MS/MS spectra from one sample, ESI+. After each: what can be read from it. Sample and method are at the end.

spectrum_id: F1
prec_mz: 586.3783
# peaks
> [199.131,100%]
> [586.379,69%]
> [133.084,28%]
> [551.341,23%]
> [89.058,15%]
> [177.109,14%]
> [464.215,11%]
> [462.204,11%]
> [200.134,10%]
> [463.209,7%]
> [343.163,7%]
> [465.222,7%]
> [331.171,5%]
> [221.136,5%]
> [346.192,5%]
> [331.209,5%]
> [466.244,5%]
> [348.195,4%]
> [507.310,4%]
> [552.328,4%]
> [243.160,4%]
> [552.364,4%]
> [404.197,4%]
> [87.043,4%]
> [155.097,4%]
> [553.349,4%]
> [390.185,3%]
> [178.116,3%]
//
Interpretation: Likely formula C27H52O12 ([M+NH4]+, ion C27H56NO12+). This scan alone may not settle the call. RT 4.1 min.
Annotated peaks: 586.379 = precursor; 551.341 = C27H51O11+ loss of H2O + NH3; 221.136 = C10H21O5+; 199.131 = C11H19O3+; 177.109 = C8H17O4+; 89.058 = C4H9O2+

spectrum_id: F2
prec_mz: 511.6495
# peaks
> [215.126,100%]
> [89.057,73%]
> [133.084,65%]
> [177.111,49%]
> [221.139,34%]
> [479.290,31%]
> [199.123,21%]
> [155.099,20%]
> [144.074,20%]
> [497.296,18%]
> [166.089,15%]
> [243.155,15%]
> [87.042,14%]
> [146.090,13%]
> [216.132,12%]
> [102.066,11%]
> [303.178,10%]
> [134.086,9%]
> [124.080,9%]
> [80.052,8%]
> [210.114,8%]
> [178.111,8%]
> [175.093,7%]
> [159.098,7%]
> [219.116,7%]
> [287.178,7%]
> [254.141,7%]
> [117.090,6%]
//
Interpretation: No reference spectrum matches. Formula: undetermined. Low-mass fragments fit 89.057 C4H9O2+, 87.042 C4H7O2+. RT 3.8 min.

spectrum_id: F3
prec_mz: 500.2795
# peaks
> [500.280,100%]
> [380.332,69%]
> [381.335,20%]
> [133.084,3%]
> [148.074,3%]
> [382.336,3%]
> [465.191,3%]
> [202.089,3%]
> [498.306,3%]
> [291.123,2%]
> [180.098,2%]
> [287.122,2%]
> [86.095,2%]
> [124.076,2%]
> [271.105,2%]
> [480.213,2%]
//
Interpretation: Tentative composition C27H43NNaO4S+. RT 3.9 min.

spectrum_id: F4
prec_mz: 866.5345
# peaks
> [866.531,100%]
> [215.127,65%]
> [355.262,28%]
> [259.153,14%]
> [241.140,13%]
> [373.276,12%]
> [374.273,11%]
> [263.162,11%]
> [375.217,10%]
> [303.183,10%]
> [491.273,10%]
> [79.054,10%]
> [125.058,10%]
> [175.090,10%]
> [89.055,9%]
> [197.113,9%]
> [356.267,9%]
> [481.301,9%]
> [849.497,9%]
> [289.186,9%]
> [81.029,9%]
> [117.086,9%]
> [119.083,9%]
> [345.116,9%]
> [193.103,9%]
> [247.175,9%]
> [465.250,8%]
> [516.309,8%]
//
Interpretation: Likely formula C39H76O19 ([M+NH4]+, ion C39H80NO19+). This scan alone may not settle the call. RT 4.1 min.
Annotated peaks: 866.531 = precursor; 849.497 = C39H77O19+ loss of NH3; 481.301 = C23H45O10+; 355.262 = C24H35O2+; 345.116 = C15H21O9+; 263.162 = C16H23O3+; 259.153 = C13H23O5+; 241.140 = C13H21O4+; 215.127 = C11H19O4+; 125.058 = C7H9O2+; 119.083 = C9H11+; 79.054 = C6H7+
Chance of each structure for C39H76O19 [M+NH4]+: O=C(O)CCCCCCCC(=O)OCCOCCOCCOCCOCCOCCOCCOCCOCCOCCOCCOCCOCCOCCOCCO (in silico) 17%; not listed 83%

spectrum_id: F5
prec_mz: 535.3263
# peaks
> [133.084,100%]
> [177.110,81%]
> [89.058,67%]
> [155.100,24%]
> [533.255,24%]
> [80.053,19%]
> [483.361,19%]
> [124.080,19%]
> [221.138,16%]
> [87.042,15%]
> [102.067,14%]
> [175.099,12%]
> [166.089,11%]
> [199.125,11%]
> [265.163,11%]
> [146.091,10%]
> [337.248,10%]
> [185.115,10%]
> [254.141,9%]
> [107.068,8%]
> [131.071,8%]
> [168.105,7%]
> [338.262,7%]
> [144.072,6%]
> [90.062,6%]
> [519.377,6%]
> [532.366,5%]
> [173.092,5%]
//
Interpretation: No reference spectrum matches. Formula: undetermined. Low-mass fragments fit 107.068 C4H11O3+, 89.058 C4H9O2+, 87.042 C4H7O2+. RT 3.8 min.

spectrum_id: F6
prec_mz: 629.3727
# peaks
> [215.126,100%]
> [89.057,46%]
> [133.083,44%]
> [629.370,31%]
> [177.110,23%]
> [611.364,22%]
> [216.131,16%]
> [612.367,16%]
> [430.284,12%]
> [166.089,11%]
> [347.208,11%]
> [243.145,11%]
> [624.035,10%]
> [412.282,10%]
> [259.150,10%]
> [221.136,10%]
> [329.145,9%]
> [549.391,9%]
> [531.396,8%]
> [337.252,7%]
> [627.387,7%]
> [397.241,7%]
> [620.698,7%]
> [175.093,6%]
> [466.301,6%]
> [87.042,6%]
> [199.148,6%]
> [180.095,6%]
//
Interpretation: Likely formula C29H56O14 ([M+H]+, ion C29H57O14+). RT 3.9 min.
Annotated peaks: 629.370 = precursor; 611.364 = C29H55O13+ loss of H2O; 397.241 = C18H37O9+; 329.145 = C12H25O10+; 259.150 = C13H23O5+; 221.136 = C10H21O5+; 215.126 = C11H19O4+; 199.148 = C15H19+; 177.110 = C8H17O4+; 87.042 = C4H7O2+
Chance of each structure for C29H56O14 [M+H]+: O=C(O)CCCCCCCC(=O)OCCOCCOCCOCCOCCOCCOCCOCCOCCOCCO (in silico) 9%; C#CCOCCOCCOCCOCCOCCOCCOCCOCCOCCOCCOCCOCCOCCO 4%; not listed 87%

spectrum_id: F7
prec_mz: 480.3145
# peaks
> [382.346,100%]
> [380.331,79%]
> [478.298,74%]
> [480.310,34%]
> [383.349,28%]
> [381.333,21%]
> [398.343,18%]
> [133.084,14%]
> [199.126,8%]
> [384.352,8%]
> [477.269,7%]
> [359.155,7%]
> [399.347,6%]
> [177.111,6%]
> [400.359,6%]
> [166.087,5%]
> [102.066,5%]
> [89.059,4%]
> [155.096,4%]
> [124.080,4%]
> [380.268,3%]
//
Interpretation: Likely formula C27H45NO4S ([M+H]+, ion C27H46NO4S+). Likely class: Steroids and steroid derivatives. This scan alone may not settle the call. RT 4.0 min.
Annotated peaks: 480.310 = precursor; 398.343 = C27H44NO+ loss of H2O3S; 382.346 = C27H44N+ loss of H2O4S; 166.087 = C6H16NO2S+

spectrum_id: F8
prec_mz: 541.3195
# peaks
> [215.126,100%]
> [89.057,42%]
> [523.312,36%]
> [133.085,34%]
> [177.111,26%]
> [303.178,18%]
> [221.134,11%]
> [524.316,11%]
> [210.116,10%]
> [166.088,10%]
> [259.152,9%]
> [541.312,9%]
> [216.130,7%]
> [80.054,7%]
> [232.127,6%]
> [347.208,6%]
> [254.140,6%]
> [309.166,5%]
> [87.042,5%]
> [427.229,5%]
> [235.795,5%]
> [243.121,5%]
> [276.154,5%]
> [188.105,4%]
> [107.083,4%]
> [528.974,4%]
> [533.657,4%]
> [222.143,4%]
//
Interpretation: Tentative composition C25H49O12+. RT 3.8 min.
Annotated peaks: 541.312 = precursor; 523.312 = C25H47O11+ loss of H2O; 427.229 = C22H35O8+ loss of C3H14O4; 303.178 = C15H27O6+; 259.152 = C13H23O5+; 243.121 = C12H19O5+; 215.126 = C11H19O4+; 177.111 = C8H17O4+; 107.083 = C8H11+; 89.057 = C4H9O2+; 87.042 = C4H7O2+
Chance of each structure for C25H48O12 [M+H]+: O=C(O)CCCCCCCC(=O)OCCOCCOCCOCCOCCOCCOCCOCCO (in silico) 17%; not listed 83%

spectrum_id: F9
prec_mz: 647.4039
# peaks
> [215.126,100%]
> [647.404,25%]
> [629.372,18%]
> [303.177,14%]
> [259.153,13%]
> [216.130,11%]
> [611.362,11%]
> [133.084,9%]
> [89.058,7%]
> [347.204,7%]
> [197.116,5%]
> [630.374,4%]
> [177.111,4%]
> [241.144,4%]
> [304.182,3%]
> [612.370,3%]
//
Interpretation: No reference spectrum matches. Tentative formulas, best first: C39H55N2O6+ 0.20. Low-mass fragments fit 89.058 C4H9O2+. RT 3.9 min.

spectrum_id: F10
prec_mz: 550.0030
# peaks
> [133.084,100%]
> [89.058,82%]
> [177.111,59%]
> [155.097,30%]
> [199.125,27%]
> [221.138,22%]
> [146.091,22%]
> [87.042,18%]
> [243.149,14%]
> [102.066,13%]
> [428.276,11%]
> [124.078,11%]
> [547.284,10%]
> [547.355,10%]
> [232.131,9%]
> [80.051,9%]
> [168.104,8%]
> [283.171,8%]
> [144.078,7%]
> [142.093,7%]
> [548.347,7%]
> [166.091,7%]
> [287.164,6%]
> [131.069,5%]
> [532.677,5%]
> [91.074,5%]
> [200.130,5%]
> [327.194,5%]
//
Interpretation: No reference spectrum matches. Formula: undetermined. Low-mass fragments fit 91.074 C4H11O2+, 89.058 C4H9O2+, 87.042 C4H7O2+. RT 3.8 min.

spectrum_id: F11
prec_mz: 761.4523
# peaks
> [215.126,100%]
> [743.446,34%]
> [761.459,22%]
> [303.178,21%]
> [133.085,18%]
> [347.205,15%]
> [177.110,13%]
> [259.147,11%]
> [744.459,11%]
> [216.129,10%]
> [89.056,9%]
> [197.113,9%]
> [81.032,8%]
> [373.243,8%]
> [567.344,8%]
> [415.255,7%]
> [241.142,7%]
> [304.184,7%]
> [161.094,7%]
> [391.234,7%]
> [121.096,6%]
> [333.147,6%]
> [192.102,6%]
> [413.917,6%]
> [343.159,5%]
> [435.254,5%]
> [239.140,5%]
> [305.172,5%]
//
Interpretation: Likely formula C35H68O17 ([M+H]+, ion C35H69O17+). This scan alone may not settle the call. RT 4.0 min.
Annotated peaks: 435.254 = C21H39O9+; 415.255 = C18H39O10+; 391.234 = C19H35O8+; 347.205 = C17H31O7+; 343.159 = C13H27O10+; 333.147 = C22H21O3+; 305.172 = C18H25O4+; 303.178 = C15H27O6+; 259.147 = C20H19+; 241.142 = C13H21O4+; 239.140 = C17H19O+; 215.126 = C11H19O4+; 177.110 = C8H17O4+; 161.094 = C11H13O+; 81.032 = C5H5O+
Chance of each structure for C35H68O17 [M+H]+: O=C(O)CCCCCCCC(=O)OCCOCCOCCOCCOCCOCCOCCOCCOCCOCCOCCOCCOCCO (in silico) 15%; not listed 85%

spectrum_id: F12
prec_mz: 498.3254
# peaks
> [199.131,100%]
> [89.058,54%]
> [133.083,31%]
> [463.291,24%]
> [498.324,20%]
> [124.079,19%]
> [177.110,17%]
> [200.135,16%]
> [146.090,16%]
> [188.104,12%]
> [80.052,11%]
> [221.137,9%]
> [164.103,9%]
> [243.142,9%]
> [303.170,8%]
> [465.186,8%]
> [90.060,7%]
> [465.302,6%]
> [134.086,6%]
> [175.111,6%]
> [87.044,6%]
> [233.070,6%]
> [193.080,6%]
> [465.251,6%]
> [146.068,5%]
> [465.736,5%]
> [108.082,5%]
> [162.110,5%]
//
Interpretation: Tentative composition C23H48NO10+. This scan alone may not settle the call. RT 4.0 min.
Annotated peaks: 498.324 = precursor; 463.291 = C23H43O9+ loss of H2O + NH3; 221.137 = C10H21O5+; 199.131 = C11H19O3+; 177.110 = C8H17O4+; 175.111 = C12H15O+; 162.110 = C7H16NO3+; 89.058 = C4H9O2+; 87.044 = C4H7O2+

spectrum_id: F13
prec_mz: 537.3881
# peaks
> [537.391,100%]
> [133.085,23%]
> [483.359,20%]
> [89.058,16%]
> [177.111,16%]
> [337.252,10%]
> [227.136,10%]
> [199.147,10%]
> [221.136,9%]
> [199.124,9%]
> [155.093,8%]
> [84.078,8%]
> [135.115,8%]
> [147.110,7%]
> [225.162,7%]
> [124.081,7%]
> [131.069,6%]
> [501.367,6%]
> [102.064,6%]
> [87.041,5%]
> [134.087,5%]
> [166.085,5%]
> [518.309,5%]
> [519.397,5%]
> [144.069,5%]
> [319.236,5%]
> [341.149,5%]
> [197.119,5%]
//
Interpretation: Likely Lys-CA, CC(CCC(=O)NC(CCCCN)C(=O)O)C1CCC2C3C(O)CC4CC(O)CCC4(C)C3CC(O)C12C or a close isomer (C30H52N2O6, [M+H]+). This scan alone may not settle the call. RT 3.9 min.
Annotated peaks: 537.391 = precursor; 501.367 = C30H49N2O4+ loss of 2 H2O; 337.252 = C17H37O6+; 319.236 = C19H31N2O2+; 227.136 = C11H19N2O3+; 225.162 = C17H21+; 199.147 = C15H19+; 166.085 = C9H12NO2+; 147.110 = C6H15N2O2+; 135.115 = C10H15+; 131.069 = C6H11O3+
Chance of each structure for C30H52N2O6 [M+H]+: Lys-CA, CC(CCC(=O)NC(CCCCN)C(=O)O)C1CCC2C3C(O)CC4CC(O)CCC4(C)C3CC(O)C12C 29%; CC(CCC(=O)NC(CCCCN)C(=O)O)C1C(O)CC2C3C(O)CC4CC(O)CCC4(C)C3CCC21C (in silico) 4%; not listed 67%

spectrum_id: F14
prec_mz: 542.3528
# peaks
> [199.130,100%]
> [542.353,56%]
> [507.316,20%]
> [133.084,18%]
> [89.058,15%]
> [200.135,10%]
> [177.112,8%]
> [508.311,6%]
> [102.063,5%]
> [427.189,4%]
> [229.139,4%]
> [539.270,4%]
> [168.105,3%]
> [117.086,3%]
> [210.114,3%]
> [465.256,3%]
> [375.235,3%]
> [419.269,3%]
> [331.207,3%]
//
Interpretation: Tentative composition C25H52NO11+. RT 4.1 min.
Annotated peaks: 542.353 = precursor; 508.311 = C24H46NO10+ loss of CH6O; 507.316 = C25H47O10+ loss of H2O + NH3; 199.130 = C11H19O3+; 177.112 = C8H17O4+; 89.058 = C4H9O2+

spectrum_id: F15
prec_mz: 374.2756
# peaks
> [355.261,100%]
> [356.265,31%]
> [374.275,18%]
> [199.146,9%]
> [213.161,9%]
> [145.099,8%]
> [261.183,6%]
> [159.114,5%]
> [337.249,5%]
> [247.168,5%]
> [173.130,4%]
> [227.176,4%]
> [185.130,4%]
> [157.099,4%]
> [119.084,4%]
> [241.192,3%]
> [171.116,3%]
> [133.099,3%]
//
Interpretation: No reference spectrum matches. Tentative formulas, best first: C22H36N3O2+ 0.64. The first would be C22H35N3O2 as [M+H]+. Under C22H36N3O2+: fragment formulas: 261.183 C17H25O2+, 247.168 C16H23O2+, 213.161 C16H21+, 199.146 C15H19+, 185.130 C14H17+, 173.130 C13H17+, 159.114 C12H15+, 157.099 C12H13+, 145.099 C11H13+. RT 4.1 min.

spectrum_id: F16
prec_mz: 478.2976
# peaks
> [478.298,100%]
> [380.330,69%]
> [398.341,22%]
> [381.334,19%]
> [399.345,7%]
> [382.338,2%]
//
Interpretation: Tentative composition C27H44NO4S+. Likely class: Steroids and steroid derivatives. RT 3.9 min.
Annotated peaks: 478.298 = precursor; 398.341 = C27H44NO+ loss of SO3; 380.330 = C27H42N+ loss of H2O4S

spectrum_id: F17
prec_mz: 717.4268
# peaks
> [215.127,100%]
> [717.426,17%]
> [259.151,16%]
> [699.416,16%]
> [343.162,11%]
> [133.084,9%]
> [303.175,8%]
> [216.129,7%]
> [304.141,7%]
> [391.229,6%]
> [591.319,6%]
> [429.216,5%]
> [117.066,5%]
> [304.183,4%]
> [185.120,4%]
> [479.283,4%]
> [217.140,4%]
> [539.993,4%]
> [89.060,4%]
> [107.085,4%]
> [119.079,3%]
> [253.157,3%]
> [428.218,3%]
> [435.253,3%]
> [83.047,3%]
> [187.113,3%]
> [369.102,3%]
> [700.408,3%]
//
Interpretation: Likely formula C33H64O16 ([M+H]+, ion C33H65O16+). This scan alone may not settle the call. RT 4.0 min.
Annotated peaks: 717.426 = precursor; 699.416 = C33H63O15+ loss of H2O; 591.319 = C25H51O15+ loss of C8H14O; 391.229 = C19H35O8+; 259.151 = C13H23O5+; 215.127 = C11H19O4+
Chance of each structure for C33H64O16 [M+H]+: O=C(O)CCCCCCCC(=O)OCCOCCOCCOCCOCCOCCOCCOCCOCCOCCOCCOCCO (in silico) 7%; O=C(CCCCCCCC(=O)OCCOCCOCCOCCOCCOCCO)OCCOCCOCCOCCOCCOCCO (in silico) 3%; not listed 90%

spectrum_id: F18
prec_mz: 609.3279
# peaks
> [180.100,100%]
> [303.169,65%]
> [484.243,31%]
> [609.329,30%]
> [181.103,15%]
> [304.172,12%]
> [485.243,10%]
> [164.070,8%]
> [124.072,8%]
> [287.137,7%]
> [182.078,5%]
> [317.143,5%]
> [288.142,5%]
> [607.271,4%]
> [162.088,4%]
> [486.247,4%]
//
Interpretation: Likely formula C33H44N4O7 ([M+H]+, ion C33H45N4O7+). RT 4.0 min.
Annotated peaks: 609.329 = precursor; 317.143 = C12H21N4O6+; 288.142 = C13H22NO6+; 287.137 = C16H19N2O3+; 180.100 = C10H14NO2+; 164.070 = C9H10NO2+
Chance of each structure for C33H44N4O7 [M+H]+: CCC1=C(C)C(Cc2[nH]c(Cc3[nH]c(CC4NC(=O)C(C)=C4CCO)c(C)c3CCC(=O)O)c(CCC(=O)O)c2C)NC1=O 30%; CC=C1C(=O)NC(Cc2[nH]c(Cc3[nH]c(=CC4NC(=O)C(C)C4CC)c(=CO)c3CCC(=O)O)c(CCC(=O)O)c2C)C1C 4%; CCC1C(=O)NC(Cc2[nH]c(Cc3[nH]c(C=C4NC(=O)C(C)C4CC)c(C)c3CCC(=O)O)c(CCC(=O)O)c2C)C1=CO 4%; not listed 62%

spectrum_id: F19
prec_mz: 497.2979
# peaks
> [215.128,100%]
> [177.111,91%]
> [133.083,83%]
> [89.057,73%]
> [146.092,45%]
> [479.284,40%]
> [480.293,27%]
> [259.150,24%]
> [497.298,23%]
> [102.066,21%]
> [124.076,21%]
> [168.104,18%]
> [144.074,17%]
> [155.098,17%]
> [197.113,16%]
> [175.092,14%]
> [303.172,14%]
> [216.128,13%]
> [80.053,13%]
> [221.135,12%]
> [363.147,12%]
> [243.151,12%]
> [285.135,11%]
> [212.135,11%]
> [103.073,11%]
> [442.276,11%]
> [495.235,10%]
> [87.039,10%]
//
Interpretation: Tentative composition C23H45O11+. This scan alone may not settle the call. RT 3.8 min.
Annotated peaks: 497.298 = precursor; 479.284 = C23H43O10+ loss of H2O; 259.150 = C13H23O5+; 221.135 = C10H21O5+; 215.128 = C11H19O4+; 177.111 = C8H17O4+; 103.073 = C5H11O2+; 89.057 = C4H9O2+
Chance of each structure for C23H44O11 [M+H]+: C#CCOCCOCCOCCOCCOCCOCCOCCOCCOCCOCCO 13%; not listed 87%

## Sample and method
Sample origin: Homo sapiens
Acquired on: maXis
Study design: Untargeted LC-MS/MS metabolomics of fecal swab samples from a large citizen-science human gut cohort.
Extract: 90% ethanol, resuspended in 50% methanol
Material: feces
Clinical group: unhealthy (not otherwise specified)
Dataset: AmericanGut3K dataset
Keywords: Fecal
